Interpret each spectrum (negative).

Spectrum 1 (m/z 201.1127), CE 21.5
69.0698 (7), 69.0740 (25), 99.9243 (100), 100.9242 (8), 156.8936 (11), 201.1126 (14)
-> Likely inorganic or metal-containing ion. This scan alone may not settle the call. (p = 0.78) The spectrum may be mixed. Eluted at 6.1 min.

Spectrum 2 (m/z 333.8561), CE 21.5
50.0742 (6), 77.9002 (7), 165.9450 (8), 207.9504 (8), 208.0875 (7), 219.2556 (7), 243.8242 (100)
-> Likely inorganic or metal-containing ion. (p = 0.65). Eluted at 5.2 min.

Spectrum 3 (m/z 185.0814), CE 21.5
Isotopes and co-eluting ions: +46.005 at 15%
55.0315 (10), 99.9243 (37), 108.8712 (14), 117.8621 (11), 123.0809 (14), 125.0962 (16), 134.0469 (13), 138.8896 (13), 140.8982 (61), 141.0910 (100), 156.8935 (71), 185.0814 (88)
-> Losses from the precursor: CO2 to 141.0910. Eluted at 4.0 min.

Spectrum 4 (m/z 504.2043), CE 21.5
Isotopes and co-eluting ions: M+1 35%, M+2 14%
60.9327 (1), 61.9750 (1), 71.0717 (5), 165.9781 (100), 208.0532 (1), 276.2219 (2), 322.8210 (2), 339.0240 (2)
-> Formula candidates: C29H30NO7- 0.20. Eluted at 4.4 min.

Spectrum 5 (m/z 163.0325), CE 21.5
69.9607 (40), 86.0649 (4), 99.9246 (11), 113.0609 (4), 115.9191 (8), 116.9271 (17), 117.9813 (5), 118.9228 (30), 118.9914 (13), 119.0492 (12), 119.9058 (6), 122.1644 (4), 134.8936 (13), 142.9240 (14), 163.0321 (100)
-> Likely inorganic or metal-containing ion. (p = 0.80) The spectrum may be mixed. Eluted at 4.2 min.

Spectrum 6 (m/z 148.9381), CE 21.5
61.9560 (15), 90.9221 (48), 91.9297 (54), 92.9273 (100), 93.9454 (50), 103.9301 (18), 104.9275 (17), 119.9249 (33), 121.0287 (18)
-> Likely inorganic or metal-containing ion. (p = 0.80) The spectrum may be mixed. Eluted at 3.9 min.

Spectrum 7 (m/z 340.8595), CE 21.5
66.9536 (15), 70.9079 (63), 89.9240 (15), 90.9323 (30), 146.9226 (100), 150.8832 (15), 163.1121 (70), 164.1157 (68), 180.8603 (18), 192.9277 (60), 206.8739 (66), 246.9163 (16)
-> Likely inorganic or metal-containing ion. (p = 0.80) The spectrum may be mixed. Eluted at 4.3 min.

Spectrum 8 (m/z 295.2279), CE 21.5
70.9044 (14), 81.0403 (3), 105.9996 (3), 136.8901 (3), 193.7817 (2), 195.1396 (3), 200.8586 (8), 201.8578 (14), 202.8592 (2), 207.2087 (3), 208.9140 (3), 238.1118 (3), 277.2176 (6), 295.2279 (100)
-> Tentative composition C18H31O3-. Eluted at 3.9 min.

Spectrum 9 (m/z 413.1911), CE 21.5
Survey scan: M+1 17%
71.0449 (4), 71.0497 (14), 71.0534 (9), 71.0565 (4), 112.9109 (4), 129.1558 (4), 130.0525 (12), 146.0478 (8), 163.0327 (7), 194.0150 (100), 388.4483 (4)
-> Tentative composition C23H29N2O3S-. (p = 0.72). Eluted at 4.6 min.
Ranked candidates for C23H30N2O3S [M-H]-: Cc1ccc2nc(S(=O)(=O)Cc3cc(C(C)(C)C)c(O)c(C(C)(C)C)c3)[nH]c2c1 (in silico) 0.15; not listed 0.85
Assigned peaks: m/z 194.0150 C8H6N2O2S-•; m/z 163.0327 C8H7N2S-; m/z 71.0497 C4H7O-

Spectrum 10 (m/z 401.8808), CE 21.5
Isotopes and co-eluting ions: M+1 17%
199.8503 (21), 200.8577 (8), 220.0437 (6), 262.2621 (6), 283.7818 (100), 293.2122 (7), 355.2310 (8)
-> Likely inorganic or metal-containing ion. (p = 0.80). Eluted at 4.9 min.

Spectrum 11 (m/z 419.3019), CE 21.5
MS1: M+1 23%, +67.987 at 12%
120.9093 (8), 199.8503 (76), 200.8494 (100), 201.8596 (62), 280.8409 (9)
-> Tentative composition C22H43O7-. This scan alone may not settle the call. Much of the strong signal is not assigned to this ion. Eluted at 5.1 min.

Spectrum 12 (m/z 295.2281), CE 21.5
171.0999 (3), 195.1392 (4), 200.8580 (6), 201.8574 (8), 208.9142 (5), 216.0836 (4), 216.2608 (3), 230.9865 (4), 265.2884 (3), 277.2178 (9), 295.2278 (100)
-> A weak lead: FA 18:2;O, C18H32O3, [M-H]-. Eluted at 4.7 min.

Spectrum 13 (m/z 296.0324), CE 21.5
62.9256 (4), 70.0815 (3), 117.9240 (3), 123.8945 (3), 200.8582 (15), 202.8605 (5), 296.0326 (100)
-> Likely inorganic or metal-containing ion. (p = 0.65). Eluted at 4.0 min.

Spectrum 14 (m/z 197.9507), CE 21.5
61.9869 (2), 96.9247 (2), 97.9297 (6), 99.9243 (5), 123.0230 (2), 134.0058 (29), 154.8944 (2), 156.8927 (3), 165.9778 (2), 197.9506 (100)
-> Likely inorganic or metal-containing ion. This scan alone may not settle the call. (p = 0.78). Eluted at 5.5 min.

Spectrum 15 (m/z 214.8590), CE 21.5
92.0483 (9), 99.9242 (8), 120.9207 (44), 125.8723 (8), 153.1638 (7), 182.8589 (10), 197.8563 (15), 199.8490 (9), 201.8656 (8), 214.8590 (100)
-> Likely inorganic or metal-containing ion. (p = 0.80) The spectrum may be mixed. Eluted at 3.9 min.

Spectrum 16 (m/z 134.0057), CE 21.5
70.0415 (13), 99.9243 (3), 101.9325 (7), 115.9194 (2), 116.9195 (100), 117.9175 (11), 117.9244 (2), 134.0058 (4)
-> Likely inorganic or metal-containing ion. (p = 0.80) The spectrum may be mixed. Eluted at 3.7 min.

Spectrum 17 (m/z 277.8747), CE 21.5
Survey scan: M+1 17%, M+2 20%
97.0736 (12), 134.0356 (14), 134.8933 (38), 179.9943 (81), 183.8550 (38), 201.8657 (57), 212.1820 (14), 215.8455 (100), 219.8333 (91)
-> Likely inorganic or metal-containing ion. (p = 0.80). Eluted at 3.8 min.

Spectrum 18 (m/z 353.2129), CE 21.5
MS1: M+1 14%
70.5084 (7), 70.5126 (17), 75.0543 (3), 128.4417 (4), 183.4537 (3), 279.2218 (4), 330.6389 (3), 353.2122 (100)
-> Composition C23H29O3-; not identified further. This scan alone may not settle the call. Eluted at 4.5 min.

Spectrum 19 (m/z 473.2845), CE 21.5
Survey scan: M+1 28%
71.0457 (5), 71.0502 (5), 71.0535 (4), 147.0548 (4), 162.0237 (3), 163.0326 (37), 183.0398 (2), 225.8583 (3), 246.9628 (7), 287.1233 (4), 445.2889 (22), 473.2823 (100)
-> Losses from the precursor: CO to 445.2889. Eluted at 5.8 min.

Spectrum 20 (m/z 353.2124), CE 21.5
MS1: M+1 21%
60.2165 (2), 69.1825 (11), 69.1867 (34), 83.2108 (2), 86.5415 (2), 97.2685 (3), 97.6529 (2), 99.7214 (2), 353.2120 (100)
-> Composition C23H29O3-; not identified further. This scan alone may not settle the call. Eluted at 4.0 min.

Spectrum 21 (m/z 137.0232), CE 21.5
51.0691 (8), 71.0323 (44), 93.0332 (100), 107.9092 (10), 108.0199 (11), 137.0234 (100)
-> Losses from the precursor: CO2 to 93.0332. The spectrum may be mixed. Eluted at 4.8 min.

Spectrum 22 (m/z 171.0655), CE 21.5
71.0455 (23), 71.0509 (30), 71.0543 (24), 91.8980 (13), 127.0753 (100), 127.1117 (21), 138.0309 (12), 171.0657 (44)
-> Losses from the precursor: CO2 to 127.0753. Eluted at 4.9 min.

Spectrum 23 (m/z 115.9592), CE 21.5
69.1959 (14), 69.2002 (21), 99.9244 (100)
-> Likely inorganic or metal-containing ion. This scan alone may not settle the call. (p = 0.78) The spectrum may be mixed. Eluted at 5.5 min.

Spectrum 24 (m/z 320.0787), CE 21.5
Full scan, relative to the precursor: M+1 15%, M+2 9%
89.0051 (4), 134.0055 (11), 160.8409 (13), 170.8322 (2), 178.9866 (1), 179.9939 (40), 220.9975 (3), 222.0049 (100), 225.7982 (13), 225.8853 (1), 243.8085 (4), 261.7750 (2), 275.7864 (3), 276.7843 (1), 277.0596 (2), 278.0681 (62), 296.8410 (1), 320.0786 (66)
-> Tentative composition C16H18NO2S2-. (p = 0.60). Eluted at 3.7 min.
Assigned peaks: m/z 320.0786 C16H18NO2S2- (precursor); m/z 278.0681 C14H16NOS2- (C2H2O lost); m/z 222.0049 C10H8NOS2- (C6H10O lost); m/z 179.9939 C8H6NS2-

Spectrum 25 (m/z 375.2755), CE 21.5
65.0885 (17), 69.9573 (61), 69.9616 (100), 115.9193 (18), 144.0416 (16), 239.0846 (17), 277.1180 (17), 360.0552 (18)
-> Tentative composition C20H39O6-. Much of the strong signal is not assigned to this ion. Eluted at 5.2 min.

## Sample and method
Organism or sample type: Solanum lycopersicum
Mass spectrometer: Thermo Q Exactive Plus Orbitrap
Preparation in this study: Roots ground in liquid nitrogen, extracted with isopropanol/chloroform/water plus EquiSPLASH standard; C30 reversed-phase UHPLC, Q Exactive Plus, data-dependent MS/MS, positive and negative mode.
Strain: Moneymaker
Material: roots
Treatment: control (no waterlogging)
Extract: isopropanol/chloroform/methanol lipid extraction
Method: C30 reversed phase, negative mode
Project: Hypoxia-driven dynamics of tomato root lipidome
